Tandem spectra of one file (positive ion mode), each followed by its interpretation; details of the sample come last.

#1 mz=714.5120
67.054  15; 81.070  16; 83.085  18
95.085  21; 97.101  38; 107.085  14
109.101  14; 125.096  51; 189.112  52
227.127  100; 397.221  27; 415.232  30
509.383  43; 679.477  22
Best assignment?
Tentative composition C39H72NO10+. Eluted at 545 s.
Annotated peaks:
679.477: C39H67O9+ (loss of H2O + NH3)
509.383: C30H53O6+
415.232: C21H35O8+
397.221: C21H33O7+
227.127: C12H19O4+
189.112: C9H17O4+
109.101: C8H13+
107.085: C8H11+
97.101: C7H13+
95.085: C7H11+
83.085: C6H11+
81.070: C6H9+
67.054: C5H7+

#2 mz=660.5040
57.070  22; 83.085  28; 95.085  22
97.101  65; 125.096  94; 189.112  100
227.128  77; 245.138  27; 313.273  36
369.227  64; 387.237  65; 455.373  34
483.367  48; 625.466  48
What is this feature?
Tentative composition C36H70NO9+. Eluted at 548 s.
Annotated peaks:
625.466: C36H65O8+ (loss of H2O + NH3)
483.367: C28H51O6+ (loss of C8H19NO3)
455.373: C27H51O5+
387.237: C20H35O7+
313.273: C19H37O3+
245.138: C12H21O5+
227.128: C12H19O4+
189.112: C9H17O4+
97.101: C7H13+
95.085: C7H11+
83.085: C6H11+
57.070: C4H9+

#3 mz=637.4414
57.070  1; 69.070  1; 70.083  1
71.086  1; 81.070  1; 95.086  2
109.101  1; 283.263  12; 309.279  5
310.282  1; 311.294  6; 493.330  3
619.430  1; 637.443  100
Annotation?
Tentative composition C38H62NaO6+. (p = 0.59). Eluted at 548 s.
Annotated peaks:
637.443: C38H62NaO6+ precursor
311.294: C20H39O2+
309.279: C20H37O2+
283.263: C18H35O2+
109.101: C8H13+
95.086: C7H11+
81.070: C6H9+
71.086: C5H11+
69.070: C5H9+
57.070: C4H9+

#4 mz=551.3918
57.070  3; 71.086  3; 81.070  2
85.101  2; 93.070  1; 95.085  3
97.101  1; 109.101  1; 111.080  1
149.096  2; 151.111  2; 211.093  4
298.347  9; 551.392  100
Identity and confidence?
The ion is C30H56NaO7+. Likely class: Glycerolipids. (p = 0.96). Eluted at 548 s.
Annotated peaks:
551.392: C30H56NaO7+ precursor
211.093: C9H16NaO4+
151.111: C10H15O+
149.096: C10H13O+
111.080: C7H11O+
109.101: C8H13+
97.101: C7H13+
95.085: C7H11+
93.070: C7H9+
85.101: C6H13+
81.070: C6H9+
71.086: C5H11+
57.070: C4H9+

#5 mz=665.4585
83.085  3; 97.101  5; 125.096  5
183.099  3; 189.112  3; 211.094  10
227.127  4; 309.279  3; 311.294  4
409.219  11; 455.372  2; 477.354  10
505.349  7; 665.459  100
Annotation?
Tentative composition C36H66NaO9+. Eluted at 549 s.
Annotated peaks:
665.459: C36H66NaO9+ precursor
505.349: C28H50NaO6+ (loss of C8H16O3)
477.354: C27H50NaO5+ (loss of C9H16O4)
455.372: C27H51O5+
409.219: C20H34NaO7+
311.294: C20H39O2+
309.279: C20H37O2+
227.127: C12H19O4+
211.094: C9H16NaO4+
189.112: C9H17O4+
183.099: C8H16NaO3+
97.101: C7H13+
83.085: C6H11+

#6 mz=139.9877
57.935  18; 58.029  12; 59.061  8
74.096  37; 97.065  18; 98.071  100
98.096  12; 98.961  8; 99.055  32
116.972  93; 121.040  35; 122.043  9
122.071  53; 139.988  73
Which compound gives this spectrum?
Likely inorganic or metal-containing ion. This scan alone may not settle the call. (p = 0.78). Eluted at 549 s.

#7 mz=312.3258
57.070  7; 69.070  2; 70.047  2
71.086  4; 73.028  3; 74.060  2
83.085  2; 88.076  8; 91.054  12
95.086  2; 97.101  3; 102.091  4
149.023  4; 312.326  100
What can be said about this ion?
The ion is C20H42NO+. (p = 0.99). Eluted at 549 s.
Annotated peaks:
312.326: C20H42NO+ precursor
102.091: C5H12NO+
97.101: C7H13+
95.086: C7H11+
88.076: C4H10NO+
83.085: C6H11+
74.060: C3H8NO+
71.086: C5H11+
69.070: C5H9+
57.070: C4H9+

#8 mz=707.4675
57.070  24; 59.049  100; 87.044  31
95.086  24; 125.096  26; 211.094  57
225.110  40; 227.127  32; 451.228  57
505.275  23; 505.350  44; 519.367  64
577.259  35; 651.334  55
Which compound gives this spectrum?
Tentative composition C38H68NaO10+. Eluted at 551 s.
Annotated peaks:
505.350: C28H50NaO6+
505.275: C26H42NaO8+
227.127: C12H19O4+
225.110: C10H18NaO4+
211.094: C9H16NaO4+
95.086: C7H11+
87.044: C4H7O2+
59.049: C3H7O+
57.070: C4H9+

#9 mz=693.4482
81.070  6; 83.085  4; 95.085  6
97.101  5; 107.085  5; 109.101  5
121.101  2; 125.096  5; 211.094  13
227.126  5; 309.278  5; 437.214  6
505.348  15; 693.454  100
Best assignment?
Small ions: 121.101 C9H13+, 109.101 C8H13+, 107.085 C8H11+, 97.101 C7H13+, 95.085 C7H11+, 83.085 C6H11+, 81.070 C6H9+. Eluted at 551 s.

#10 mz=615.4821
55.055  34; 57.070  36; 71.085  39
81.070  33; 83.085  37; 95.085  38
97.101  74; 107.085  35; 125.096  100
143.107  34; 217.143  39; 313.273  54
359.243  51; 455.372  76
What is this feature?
Tentative composition C35H67O8+. Eluted at 554 s.
Annotated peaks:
455.372: C27H51O5+ (loss of C8H16O3)
359.243: C19H35O6+
313.273: C19H37O3+
217.143: C11H21O4+
143.107: C8H15O2+
107.085: C8H11+
97.101: C7H13+
95.085: C7H11+
83.085: C6H11+
81.070: C6H9+
71.085: C5H11+
57.070: C4H9+
55.055: C4H7+

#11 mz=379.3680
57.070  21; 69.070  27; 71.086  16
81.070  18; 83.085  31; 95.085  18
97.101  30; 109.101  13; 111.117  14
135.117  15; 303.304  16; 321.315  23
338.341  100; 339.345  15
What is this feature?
Tentative composition C24H47N2O+. Another ion of the same compound would help confirm this. (p = 0.66). Eluted at 555 s.
Annotated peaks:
338.341: C22H44NO+ (loss of C2H3N)
321.315: C22H41O+ (loss of C2H6N2)
303.304: C22H39+ (loss of C2H8N2O)
135.117: C10H15+
111.117: C8H15+
109.101: C8H13+
97.101: C7H13+
95.085: C7H11+
83.085: C6H11+
81.070: C6H9+
71.086: C5H11+
69.070: C5H9+
57.070: C4H9+

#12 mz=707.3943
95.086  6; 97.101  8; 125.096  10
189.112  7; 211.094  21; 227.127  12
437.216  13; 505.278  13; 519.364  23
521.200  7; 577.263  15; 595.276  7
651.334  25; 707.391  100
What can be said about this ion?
Small ions: 97.101 C7H13+, 95.086 C7H11+. Eluted at 555 s.

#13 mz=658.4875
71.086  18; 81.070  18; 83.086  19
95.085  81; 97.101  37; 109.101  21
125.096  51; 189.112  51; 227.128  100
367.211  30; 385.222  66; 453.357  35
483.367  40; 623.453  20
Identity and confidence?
Tentative composition C36H68NO9+. Eluted at 557 s.
Annotated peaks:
483.367: C28H51O6+ (loss of C8H17NO3)
453.357: C27H49O5+
385.222: C20H33O7+
227.128: C12H19O4+
189.112: C9H17O4+
109.101: C8H13+
97.101: C7H13+
95.085: C7H11+
83.086: C6H11+
81.070: C6H9+
71.086: C5H11+

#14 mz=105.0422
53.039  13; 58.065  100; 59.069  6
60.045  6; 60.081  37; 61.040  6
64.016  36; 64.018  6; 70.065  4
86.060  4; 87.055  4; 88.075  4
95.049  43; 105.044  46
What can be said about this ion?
Small ions: 60.045 C2H6NO+, 53.039 C4H5+. Eluted at 559 s.

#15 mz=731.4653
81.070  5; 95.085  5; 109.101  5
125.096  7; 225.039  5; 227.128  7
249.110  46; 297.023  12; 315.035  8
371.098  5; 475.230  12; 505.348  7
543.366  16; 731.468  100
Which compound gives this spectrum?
Small ions: 109.101 C8H13+, 95.085 C7H11+, 81.070 C6H9+. Eluted at 559 s.

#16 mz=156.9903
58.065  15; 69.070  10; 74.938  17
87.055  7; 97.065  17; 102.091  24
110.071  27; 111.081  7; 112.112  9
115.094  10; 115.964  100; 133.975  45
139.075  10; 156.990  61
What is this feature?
Likely inorganic or metal-containing ion. This scan alone may not settle the call. (p = 0.78). Eluted at 560 s.

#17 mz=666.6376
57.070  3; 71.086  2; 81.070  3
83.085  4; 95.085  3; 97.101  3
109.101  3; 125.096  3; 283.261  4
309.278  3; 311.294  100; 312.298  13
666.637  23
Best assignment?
Tentative composition C42H84NO4+. (p = 0.64). Eluted at 560 s.
Possible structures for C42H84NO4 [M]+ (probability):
dimethylbis[2-(octadecanoyloxy)ethyl]azanium, CCCCCCCCCCCCCCCCCC(=O)OCC[N+](C)(C)CCOC(=O)CCCCCCCCCCCCCCCCC 0.30
other 0.70
Annotated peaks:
666.637: C42H84NO4+ precursor
311.294: C20H39O2+

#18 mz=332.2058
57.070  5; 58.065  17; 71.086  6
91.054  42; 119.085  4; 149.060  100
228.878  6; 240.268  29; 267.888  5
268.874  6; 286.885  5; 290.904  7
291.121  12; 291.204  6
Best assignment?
Small ions: 91.054 C7H7+, 71.086 C5H11+, 58.065 C3H8N+. Possible markers: 91.054 (benzyl or tropylium). Candidate ion formulas, none certain: C16H30NO6+, score 0.25. Eluted at 561 s.

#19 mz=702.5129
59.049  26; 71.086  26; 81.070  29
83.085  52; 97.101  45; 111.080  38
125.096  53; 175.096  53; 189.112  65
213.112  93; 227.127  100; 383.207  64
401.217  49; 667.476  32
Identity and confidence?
Tentative composition C38H72NO10+. Eluted at 561 s.
Annotated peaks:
667.476: C38H67O9+ (loss of H2O + NH3)
401.217: C20H33O8+
383.207: C20H31O7+
227.127: C12H19O4+
213.112: C11H17O4+
189.112: C9H17O4+
175.096: C8H15O4+
111.080: C7H11O+
97.101: C7H13+
83.085: C6H11+
81.070: C6H9+
71.086: C5H11+
59.049: C3H7O+

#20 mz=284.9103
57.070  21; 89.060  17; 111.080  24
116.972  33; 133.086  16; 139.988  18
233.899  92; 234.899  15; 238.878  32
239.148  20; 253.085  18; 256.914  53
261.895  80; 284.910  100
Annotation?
Likely inorganic or metal-containing ion. (p = 0.80). Eluted at 562 s.

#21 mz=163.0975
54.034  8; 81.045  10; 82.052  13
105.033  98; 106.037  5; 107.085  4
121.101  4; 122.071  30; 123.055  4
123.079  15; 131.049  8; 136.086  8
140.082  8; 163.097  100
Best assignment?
The ion is C8H11N4+. Eluted at 563 s.

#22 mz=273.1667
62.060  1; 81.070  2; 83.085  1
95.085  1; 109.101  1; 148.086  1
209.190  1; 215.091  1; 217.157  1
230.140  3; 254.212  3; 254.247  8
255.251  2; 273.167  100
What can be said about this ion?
Small ions: 148.086 C8H10N3+, 109.101 C8H13+, 95.085 C7H11+, 83.085 C6H11+, 81.070 C6H9+, 62.060 C2H8NO+. Eluted at 564 s.

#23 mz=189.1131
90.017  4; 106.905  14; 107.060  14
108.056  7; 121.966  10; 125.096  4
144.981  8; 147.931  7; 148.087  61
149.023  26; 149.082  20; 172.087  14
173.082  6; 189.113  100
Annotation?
Tentative composition C10H13N4+. (p = 0.75). Eluted at 564 s.
Annotated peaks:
189.113: C10H13N4+ precursor
173.082: C9H9N4+ (loss of CH4)
172.087: C10H10N3+ (loss of NH3)
149.082: C7H9N4+ (loss of C3H4)
148.087: C8H10N3+ (loss of C2H3N)
108.056: C5H6N3+ (loss of C5H7N)
107.060: C6H7N2+ (loss of C4H6N2)

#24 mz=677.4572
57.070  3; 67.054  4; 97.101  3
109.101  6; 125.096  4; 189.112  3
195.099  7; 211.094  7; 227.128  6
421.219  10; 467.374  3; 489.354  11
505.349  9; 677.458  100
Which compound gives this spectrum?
Tentative composition C37H66NaO9+. Eluted at 567 s.
Annotated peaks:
677.458: C37H66NaO9+ precursor
505.349: C28H50NaO6+ (loss of C9H16O3)
489.354: C28H50NaO5+ (loss of C9H16O4)
421.219: C21H34NaO7+
227.128: C12H19O4+
211.094: C9H16NaO4+
195.099: C9H16NaO3+
189.112: C9H17O4+
109.101: C8H13+
97.101: C7H13+
67.054: C5H7+
57.070: C4H9+

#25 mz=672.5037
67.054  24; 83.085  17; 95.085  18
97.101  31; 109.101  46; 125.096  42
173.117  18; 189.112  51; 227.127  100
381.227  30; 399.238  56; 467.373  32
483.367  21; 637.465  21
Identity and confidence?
Tentative composition C37H70NO9+. Eluted at 568 s.
Annotated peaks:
637.465: C37H65O8+ (loss of H2O + NH3)
483.367: C28H51O6+ (loss of C9H19NO3)
467.373: C28H51O5+
399.238: C21H35O7+
227.127: C12H19O4+
189.112: C9H17O4+
173.117: C9H17O3+
109.101: C8H13+
97.101: C7H13+
95.085: C7H11+
83.085: C6H11+
67.054: C5H7+

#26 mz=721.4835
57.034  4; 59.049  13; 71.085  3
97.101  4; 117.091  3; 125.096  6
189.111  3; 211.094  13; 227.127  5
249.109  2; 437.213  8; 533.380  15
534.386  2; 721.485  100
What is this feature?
Tentative composition C39H70NaO10+. Eluted at 568 s.
Annotated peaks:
721.485: C39H70NaO10+ precursor
533.380: C30H54NaO6+ (loss of C9H16O4)
437.213: C21H34NaO8+
249.109: C12H18NaO4+
227.127: C12H19O4+
211.094: C9H16NaO4+
189.111: C9H17O4+
117.091: C6H13O2+
97.101: C7H13+
71.085: C5H11+
59.049: C3H7O+
57.034: C3H5O+

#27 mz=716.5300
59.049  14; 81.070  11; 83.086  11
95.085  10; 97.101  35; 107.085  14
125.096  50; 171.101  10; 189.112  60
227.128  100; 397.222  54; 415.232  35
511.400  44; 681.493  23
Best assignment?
Tentative composition C39H74NO10+. Eluted at 569 s.
Annotated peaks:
681.493: C39H69O9+ (loss of H2O + NH3)
511.400: C30H55O6+
415.232: C21H35O8+
227.128: C12H19O4+
189.112: C9H17O4+
171.101: C9H15O3+
107.085: C8H11+
97.101: C7H13+
95.085: C7H11+
83.086: C6H11+
81.070: C6H9+
59.049: C3H7O+

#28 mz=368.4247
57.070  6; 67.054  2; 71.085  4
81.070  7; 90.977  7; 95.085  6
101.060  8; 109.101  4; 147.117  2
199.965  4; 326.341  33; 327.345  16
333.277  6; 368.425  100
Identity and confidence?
Tentative composition C25H54N+. This spectrum alone may not be enough to confirm it. Eluted at 571 s.

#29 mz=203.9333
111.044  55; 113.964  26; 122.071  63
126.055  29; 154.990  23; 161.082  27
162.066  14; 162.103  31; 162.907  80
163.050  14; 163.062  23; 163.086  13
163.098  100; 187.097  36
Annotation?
No annotation. Eluted at 571 s.

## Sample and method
Source given for the study: built environment
Instrument: Q Exactive
Study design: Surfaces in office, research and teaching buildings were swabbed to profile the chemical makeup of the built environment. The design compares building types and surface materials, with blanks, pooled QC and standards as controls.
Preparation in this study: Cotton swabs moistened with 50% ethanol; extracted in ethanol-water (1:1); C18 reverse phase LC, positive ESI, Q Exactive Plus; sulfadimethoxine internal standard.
Sample metadata: method: C18 positive ESI Q Exactive Plus; extract: 50% ethanol
Title: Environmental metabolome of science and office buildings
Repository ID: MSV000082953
